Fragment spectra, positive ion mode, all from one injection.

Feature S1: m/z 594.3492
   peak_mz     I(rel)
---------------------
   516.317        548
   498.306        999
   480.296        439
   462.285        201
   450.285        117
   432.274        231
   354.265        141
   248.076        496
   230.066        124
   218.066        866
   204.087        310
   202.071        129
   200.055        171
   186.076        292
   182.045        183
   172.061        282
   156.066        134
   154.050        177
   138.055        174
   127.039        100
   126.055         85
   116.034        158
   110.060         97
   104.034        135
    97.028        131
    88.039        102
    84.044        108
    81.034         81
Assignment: Small ions: 154.050 C7H8NO3+, 127.039 C6H7O3+, 116.034 C4H6NO3+, 104.034 C3H6NO3+, 88.039 C3H6NO2+, 84.044 C4H6NO+, 81.034 C5H5O+. Elutes at 4.0 min.

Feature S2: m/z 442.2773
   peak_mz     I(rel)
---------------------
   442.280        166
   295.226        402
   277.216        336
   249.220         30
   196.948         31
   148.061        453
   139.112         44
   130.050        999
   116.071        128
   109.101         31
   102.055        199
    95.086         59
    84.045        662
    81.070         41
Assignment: Ion C23H40NO7+, likely [M+H]+ of C23H39NO7; structure open. Likely class: Carboxylic acids and derivatives. Estimated probability 0.89. Elutes at 4.2 min.
Peak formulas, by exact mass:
81.070 = C6H9+
84.045 = C4H6NO+
95.086 = C7H11+
102.055 = C4H8NO2+
116.071 = C5H10NO2+
130.050 = C5H8NO3+
139.112 = C9H15O+
148.061 = C5H10NO4+
277.216 = C18H29O2+
295.226 = C18H31O3+
442.280 = C23H40NO7+ precursor

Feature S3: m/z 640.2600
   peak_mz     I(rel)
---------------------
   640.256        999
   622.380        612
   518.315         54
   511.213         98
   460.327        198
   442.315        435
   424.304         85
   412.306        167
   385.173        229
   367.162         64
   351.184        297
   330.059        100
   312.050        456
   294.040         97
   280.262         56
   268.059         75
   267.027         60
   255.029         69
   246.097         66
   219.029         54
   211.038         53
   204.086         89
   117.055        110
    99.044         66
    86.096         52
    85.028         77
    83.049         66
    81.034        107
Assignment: Small ions: 117.055 C5H9O3+, 86.096 C5H12N+, 85.028 C4H5O2+, 81.034 C5H5O+. Elutes at 4.1 min.

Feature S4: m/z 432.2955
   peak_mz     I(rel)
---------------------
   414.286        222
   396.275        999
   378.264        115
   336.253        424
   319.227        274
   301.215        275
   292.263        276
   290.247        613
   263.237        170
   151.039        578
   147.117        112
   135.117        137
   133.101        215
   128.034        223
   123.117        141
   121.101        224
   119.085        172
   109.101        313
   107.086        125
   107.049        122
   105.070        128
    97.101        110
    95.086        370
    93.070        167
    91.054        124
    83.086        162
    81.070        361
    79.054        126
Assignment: Tentatively 4-acetyloxy-2-amino-3,5,14-trihydroxyicos-6-enoic acid, CCCCCCC(O)CCCCCCC=CC(O)C(OC(C)=O)C(O)C(N)C(=O)O or a related isomer (C22H41NO7, [M+H]+). Estimated probability 0.66. Elutes at 4.0 min.
Peak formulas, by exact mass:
79.054 = C6H7+
81.070 = C6H9+
83.086 = C6H11+
91.054 = C7H7+
93.070 = C7H9+
95.086 = C7H11+
97.101 = C7H13+
105.070 = C8H9+
107.049 = C7H7O+
107.086 = C8H11+
109.101 = C8H13+
119.085 = C9H11+
121.101 = C9H13+
123.117 = C9H15+
128.034 = C5H6NO3+
133.101 = C10H13+
135.117 = C10H15+
147.117 = C11H15+
151.039 = C8H7O3+
263.237 = C18H31O+
290.247 = C19H32NO+
292.263 = C19H34NO+
301.215 = C20H29O2+
319.227 = C20H31O3+
336.253 = C20H34NO3+ (C2H8O4 lost)
378.264 = C22H36NO4+ (3 H2O lost)
396.275 = C22H38NO5+ (2 H2O lost)
414.286 = C22H40NO6+ (H2O lost)

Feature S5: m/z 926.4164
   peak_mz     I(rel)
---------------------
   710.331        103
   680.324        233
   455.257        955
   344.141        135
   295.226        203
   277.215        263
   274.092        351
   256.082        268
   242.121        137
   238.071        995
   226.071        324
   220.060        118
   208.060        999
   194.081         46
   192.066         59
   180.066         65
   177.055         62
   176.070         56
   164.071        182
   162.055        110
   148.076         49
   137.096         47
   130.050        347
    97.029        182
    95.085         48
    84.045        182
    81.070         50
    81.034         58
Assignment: Small ions: 130.050 C5H8NO3+, 97.029 C5H5O2+, 84.045 C4H6NO+, 81.034 C5H5O+. Elutes at 3.9 min.

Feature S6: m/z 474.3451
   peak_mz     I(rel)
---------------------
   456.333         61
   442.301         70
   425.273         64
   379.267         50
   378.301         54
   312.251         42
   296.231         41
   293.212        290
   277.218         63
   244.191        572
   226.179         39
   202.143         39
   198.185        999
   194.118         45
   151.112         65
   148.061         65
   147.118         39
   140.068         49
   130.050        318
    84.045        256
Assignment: Small ions: 151.112 C10H15O+, 130.050 C5H8NO3+, 84.045 C4H6NO+. Elutes at 3.9 min.

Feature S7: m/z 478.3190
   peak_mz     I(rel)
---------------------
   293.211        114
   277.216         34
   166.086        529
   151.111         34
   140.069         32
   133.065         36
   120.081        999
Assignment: Ion C27H44NO6+, likely [M+H]+ of C27H43NO6; structure open. Estimated probability 0.82. Elutes at 3.9 min.
Peak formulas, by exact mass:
120.081 = C8H10N+
166.086 = C9H12NO2+
293.211 = C18H29O3+

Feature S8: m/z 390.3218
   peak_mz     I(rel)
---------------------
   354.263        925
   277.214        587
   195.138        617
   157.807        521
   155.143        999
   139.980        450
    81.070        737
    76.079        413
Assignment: Tentative composition C21H44NO5+. Elutes at 4.3 min.

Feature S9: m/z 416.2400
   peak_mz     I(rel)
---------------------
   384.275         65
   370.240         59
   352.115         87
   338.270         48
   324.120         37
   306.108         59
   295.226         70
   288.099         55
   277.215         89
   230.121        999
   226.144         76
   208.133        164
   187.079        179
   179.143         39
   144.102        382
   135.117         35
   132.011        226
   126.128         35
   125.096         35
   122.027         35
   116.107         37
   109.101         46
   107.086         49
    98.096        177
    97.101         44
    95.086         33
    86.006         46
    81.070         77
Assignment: Small ions: 144.102 C7H14NO2+, 98.096 C6H12N+, 81.070 C6H9+. Elutes at 4.0 min.

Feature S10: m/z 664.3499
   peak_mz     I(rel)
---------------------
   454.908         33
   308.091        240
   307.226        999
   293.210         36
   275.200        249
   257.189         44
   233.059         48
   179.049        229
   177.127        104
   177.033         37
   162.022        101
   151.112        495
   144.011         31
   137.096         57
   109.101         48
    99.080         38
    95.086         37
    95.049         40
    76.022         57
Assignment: Small ions: 137.096 C9H13O+. Candidate ion formulas, none certain: C39H54NO4S2+ (score 0.19, explains 97%). Elutes at 4.0 min.

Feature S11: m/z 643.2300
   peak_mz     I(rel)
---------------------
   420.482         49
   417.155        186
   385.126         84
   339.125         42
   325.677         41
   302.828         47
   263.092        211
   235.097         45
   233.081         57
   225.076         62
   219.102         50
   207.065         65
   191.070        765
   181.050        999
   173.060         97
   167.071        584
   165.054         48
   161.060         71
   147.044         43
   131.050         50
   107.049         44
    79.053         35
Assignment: Candidate ion formulas, none certain: C23H39N4O17+ (score 0.16, explains 94%); C35H35N2O10+ (score 0.14, explains 94%). Elutes at 3.7 min.

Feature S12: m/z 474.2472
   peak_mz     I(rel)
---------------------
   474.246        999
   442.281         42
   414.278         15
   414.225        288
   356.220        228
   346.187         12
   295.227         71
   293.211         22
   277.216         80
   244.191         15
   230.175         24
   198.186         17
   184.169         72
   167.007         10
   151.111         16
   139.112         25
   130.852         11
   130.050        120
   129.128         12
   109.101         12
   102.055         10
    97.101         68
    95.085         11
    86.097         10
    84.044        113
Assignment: Precursor loses C2H4O2 to 414.225. Small ions: 130.050 C5H8NO3+, 97.101 C7H13+, 84.044 C4H6NO+. Candidate ion formulas, none certain: C19H41NO10P+ (score 0.44, explains 90%). Elutes at 4.2 min.

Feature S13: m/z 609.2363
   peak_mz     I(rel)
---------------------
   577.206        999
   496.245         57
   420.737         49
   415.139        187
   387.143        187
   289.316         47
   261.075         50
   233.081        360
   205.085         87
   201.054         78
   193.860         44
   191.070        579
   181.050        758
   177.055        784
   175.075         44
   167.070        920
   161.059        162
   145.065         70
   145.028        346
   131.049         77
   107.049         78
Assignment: Tentative composition C33H37O11+. Estimated probability 0.51. Elutes at 4.2 min.
Peak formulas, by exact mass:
107.049 = C7H7O+
131.049 = C9H7O+
145.028 = C9H5O2+
145.065 = C10H9O+
161.059 = C10H9O2+
167.070 = C9H11O3+
175.075 = C11H11O2+
177.055 = C10H9O3+
181.050 = C9H9O4+
191.070 = C11H11O3+
201.054 = C12H9O3+
205.085 = C12H13O3+
233.081 = C13H13O4+
261.075 = C14H13O5+
387.143 = C21H23O7+
415.139 = C22H23O8+
577.206 = C32H33O10+ (CH4O lost)

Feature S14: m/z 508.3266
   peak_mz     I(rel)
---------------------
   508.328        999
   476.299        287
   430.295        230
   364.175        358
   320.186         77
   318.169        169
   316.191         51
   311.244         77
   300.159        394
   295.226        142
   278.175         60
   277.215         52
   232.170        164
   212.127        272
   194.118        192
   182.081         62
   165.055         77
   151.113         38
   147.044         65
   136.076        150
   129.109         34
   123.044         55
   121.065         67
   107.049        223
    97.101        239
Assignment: Ion C28H46NO7+, likely [M+H]+ of C28H45NO7; structure open. Estimated probability 0.74. Elutes at 4.2 min.
Peak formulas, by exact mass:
97.101 = C7H13+
107.049 = C7H7O+
121.065 = C8H9O+
123.044 = C7H7O2+
136.076 = C8H10NO+
147.044 = C9H7O2+
151.113 = C10H15O+
165.055 = C9H9O3+
182.081 = C9H12NO3+
194.118 = C11H16NO2+
212.127 = C11H18NO3+
232.170 = C15H22NO+
277.215 = C18H29O2+
278.175 = C16H24NO3+
295.226 = C18H31O3+
316.191 = C19H26NO3+
318.169 = C18H24NO4+
320.186 = C18H26NO4+
364.175 = C19H26NO6+
430.295 = C26H40NO4+ (C2H6O3 lost)
476.299 = C27H42NO6+ (CH4O lost)
508.328 = C28H46NO7+ precursor

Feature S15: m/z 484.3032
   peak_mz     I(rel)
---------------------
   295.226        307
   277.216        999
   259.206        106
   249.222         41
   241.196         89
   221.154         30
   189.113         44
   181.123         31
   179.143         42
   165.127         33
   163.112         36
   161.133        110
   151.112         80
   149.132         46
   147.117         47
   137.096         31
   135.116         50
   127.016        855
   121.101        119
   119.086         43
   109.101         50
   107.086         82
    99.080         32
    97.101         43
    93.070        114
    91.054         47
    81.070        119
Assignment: Small ions: 161.133 C12H17+, 151.112 C10H15O+, 135.116 C10H15+, 121.101 C9H13+, 109.101 C8H13+, 107.086 C8H11+, 93.070 C7H9+, 81.070 C6H9+. Candidate ion formulas, none certain: C22H47NO8P+ (score 0.20, explains 100%). Elutes at 4.1 min.

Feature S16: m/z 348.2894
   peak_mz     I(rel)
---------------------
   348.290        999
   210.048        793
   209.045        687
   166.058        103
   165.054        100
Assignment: Tentative composition C22H38NO2+. Some main peaks are unassigned, so the spectrum may be mixed. Elutes at 4.3 min.

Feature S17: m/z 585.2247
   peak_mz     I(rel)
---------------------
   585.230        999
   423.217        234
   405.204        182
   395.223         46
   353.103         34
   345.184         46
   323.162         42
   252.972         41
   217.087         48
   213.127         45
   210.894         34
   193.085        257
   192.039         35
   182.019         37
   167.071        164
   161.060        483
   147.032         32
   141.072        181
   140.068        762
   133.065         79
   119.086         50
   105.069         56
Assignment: Small ions: 119.086 C9H11+, 105.069 C8H9+. Elutes at 3.8 min.

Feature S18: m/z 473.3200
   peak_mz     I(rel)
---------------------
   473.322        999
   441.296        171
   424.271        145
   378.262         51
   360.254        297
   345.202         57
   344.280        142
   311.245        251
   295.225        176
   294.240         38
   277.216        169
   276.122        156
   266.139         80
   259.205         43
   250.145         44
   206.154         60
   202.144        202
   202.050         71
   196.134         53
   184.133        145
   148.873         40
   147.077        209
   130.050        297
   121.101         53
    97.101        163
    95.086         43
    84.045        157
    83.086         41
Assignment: Tentative composition C24H45N2O7+. Another ion of the same compound would help confirm this. Estimated probability 0.56. Elutes at 3.9 min.
Peak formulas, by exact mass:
83.086 = C6H11+
84.045 = C4H6NO+
95.086 = C7H11+
97.101 = C7H13+
121.101 = C9H13+
130.050 = C5H8NO3+
147.077 = C5H11N2O3+
184.133 = C10H18NO2+
196.134 = C11H18NO2+
202.050 = C11H8NO3+
202.144 = C10H20NO3+
206.154 = C13H20NO+
250.145 = C14H20NO3+
259.205 = C18H27O+
277.216 = C18H29O2+
344.280 = C19H38NO4+
345.202 = C16H29N2O6+
360.254 = C22H34NO3+
424.271 = C23H38NO6+ (CH7NO lost)
441.296 = C23H41N2O6+ (CH4O lost)
473.322 = C24H45N2O7+ precursor

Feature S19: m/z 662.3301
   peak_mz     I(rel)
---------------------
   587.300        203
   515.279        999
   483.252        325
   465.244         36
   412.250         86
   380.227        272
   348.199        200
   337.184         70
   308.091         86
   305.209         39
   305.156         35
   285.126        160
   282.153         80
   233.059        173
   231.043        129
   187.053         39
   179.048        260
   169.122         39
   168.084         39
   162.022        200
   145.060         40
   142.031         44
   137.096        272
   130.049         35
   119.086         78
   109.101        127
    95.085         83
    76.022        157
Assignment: Tentative composition C30H52N3O11S+. Estimated probability 0.77. Elutes at 4.1 min.
Peak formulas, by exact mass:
76.022 = C2H6NS+
95.085 = C7H11+
109.101 = C8H13+
119.086 = C9H11+
137.096 = C9H13O+
142.031 = C6H8NOS+
145.060 = C5H9N2O3+
162.022 = C5H8NO3S+
282.153 = C15H24NO2S+
337.184 = C19H29O3S+
348.199 = C20H30NO2S+
515.279 = C25H43N2O7S+
587.300 = C28H47N2O9S+ (C2H5NO2 lost)

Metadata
Organism: Zea mays, Bacillus subtilis
Instrument: Q-Exactive
Study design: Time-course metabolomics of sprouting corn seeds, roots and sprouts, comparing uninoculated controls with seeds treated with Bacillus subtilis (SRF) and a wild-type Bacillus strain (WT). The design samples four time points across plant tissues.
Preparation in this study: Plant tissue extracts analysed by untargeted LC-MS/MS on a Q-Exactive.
Time: time point T4
Material: seed
Project: Corn Time Laps II
